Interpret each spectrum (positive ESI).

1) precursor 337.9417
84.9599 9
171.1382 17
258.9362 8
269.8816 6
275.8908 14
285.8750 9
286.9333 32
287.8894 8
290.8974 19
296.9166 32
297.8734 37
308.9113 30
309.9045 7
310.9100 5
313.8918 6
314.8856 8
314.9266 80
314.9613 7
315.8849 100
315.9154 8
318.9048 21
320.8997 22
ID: Likely inorganic or metal-containing ion. (p = 0.80). tR 7.1 min.

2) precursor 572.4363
57.0702 8 C4H9+
59.0495 7 C3H7O+
71.0860 8 C5H11+
73.9336 7
84.0806 6 C5H10N+
86.0967 9 C5H12N+
89.0598 100 C4H9O2+
133.0860 37 C6H13O3+
161.0172 7
162.1339 7
227.2000 30 C14H27O2+
228.2050 12
395.4351 7
530.2354 7
ID: Tentative composition C28H62NO10+. This ion alone may not settle the call. (p = 0.60). tR 2.5 min.

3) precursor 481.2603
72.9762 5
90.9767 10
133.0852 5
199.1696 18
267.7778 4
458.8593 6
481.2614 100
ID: Composition C20H42NaO11+; not identified further. This ion alone may not settle the call. tR 0.3 min.

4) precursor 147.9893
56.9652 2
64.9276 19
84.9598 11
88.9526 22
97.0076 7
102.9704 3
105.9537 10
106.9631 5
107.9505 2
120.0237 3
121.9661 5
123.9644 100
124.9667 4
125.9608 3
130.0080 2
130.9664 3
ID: Likely inorganic or metal-containing ion. (p = 0.80). tR 6.8 min.

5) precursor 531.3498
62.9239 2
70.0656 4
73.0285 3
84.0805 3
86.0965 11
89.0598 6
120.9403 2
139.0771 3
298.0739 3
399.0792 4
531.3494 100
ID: Low-mass fragments fit 89.0598 C4H9O2+, 86.0965 C5H12N+, 84.0805 C5H10N+, 73.0285 C3H5O2+, 70.0656 C4H8N+. Possible markers: 89.0598 (polyethylene glycol unit), 86.0965 (leucine or isoleucine immonium), 84.0805 (lysine or pipecolate immonium). tR 2.6 min.

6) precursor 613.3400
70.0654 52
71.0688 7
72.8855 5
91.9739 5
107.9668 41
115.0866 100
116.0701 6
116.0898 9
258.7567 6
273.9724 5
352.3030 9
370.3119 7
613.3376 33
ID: Low-mass fragments fit 116.0701 C5H10NO2+, 115.0866 C5H11N2O+, 70.0654 C4H8N+. Possible markers: 70.0654 (proline immonium). tR 5.7 min.

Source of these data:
Acquired on: Q Exactive
Study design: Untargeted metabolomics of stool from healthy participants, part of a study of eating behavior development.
Method: C18 RP-UHPLC, Q Exactive, positive mode
Run type: blank
Project: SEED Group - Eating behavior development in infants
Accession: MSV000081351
